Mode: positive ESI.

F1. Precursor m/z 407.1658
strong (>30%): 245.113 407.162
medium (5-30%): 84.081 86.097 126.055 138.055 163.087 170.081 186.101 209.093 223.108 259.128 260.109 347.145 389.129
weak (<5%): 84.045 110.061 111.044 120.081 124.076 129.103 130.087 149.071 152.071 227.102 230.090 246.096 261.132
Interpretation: Precursor loses C2H4O2 to 347.145, C6H10O5 to 245.113. Low-mass fragments fit 163.087 C9H11N2O+, 152.071 C8H10NO2+, 138.055 C7H8NO2+, 130.087 C6H12NO2+, 129.103 C6H13N2O+, 126.055 C6H8NO2+, 124.076 C7H10NO+, 120.081 C8H10N+, 111.044 C6H7O2+, 110.061 C6H8NO+, 86.097 C5H12N+, 84.081 C5H10N+, 84.045 C4H6NO+. No confident formula. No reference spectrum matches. It comes off at 0.6 min.

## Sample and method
Source given for the study: environmental samples
Acquired on: Q Exactive
Preparation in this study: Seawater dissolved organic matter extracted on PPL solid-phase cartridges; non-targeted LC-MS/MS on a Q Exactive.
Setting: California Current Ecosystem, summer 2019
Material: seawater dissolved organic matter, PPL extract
Extract: PPL solid-phase extraction
Data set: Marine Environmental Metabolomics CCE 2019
